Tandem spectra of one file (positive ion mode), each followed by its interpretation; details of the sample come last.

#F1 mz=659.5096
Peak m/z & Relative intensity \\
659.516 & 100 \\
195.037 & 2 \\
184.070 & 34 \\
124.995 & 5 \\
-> Ion formula probably C36H72N2O6P+. This scan alone may not settle the call. Retention 248 s.

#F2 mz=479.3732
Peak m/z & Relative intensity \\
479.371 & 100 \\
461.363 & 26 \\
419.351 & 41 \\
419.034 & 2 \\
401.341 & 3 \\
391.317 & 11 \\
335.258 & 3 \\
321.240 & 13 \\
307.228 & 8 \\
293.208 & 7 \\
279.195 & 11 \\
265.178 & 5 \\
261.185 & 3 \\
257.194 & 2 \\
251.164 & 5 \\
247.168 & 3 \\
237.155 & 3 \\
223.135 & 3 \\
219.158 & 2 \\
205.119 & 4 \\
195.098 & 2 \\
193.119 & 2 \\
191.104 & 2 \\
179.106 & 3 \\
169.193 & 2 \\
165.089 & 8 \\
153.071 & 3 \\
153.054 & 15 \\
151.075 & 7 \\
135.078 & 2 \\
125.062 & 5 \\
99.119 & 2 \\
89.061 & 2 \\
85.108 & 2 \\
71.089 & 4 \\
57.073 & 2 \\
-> Ion C29H51O5+, likely [M+H]+ of C29H50O5; structure open. This scan alone may not settle the call. Estimated probability 0.86. Retention 249 s.
Annotated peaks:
- 151.075: C9H11O2+
- 179.106: C11H15O2+
- 251.164: C15H23O3+
- 261.185: C17H25O2+
- 279.195: C17H27O3+
- 307.228: C19H31O3+
- 335.258: C21H35O3+
- 401.341: C27H45O2+ loss of C2H6O3
- 419.351: C27H47O3+ loss of C2H4O2
- 461.363: C29H49O4+ loss of H2O
- 479.371: C29H51O5+ precursor

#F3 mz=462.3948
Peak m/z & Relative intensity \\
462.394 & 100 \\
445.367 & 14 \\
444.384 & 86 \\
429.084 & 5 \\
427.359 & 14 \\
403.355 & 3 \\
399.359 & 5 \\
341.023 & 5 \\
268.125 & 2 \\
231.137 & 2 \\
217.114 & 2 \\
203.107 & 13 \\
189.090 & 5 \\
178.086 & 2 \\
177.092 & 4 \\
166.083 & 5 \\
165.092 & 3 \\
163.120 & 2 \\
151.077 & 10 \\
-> Ion formula probably C29H52NO3+. Estimated probability 0.67. Retention 247 s.
Annotated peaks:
- 177.092: C11H13O2+
- 189.090: C12H13O2+
- 203.107: C13H15O2+
- 427.359: C29H47O2+ loss of H2O + NH3
- 444.384: C29H50NO2+ loss of H2O
- 445.367: C29H49O3+ loss of NH3
- 462.394: C29H52NO3+ precursor

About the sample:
Organism or sample type: Homo sapiens
Method: QTOF positive mode
Material: plasma
Study: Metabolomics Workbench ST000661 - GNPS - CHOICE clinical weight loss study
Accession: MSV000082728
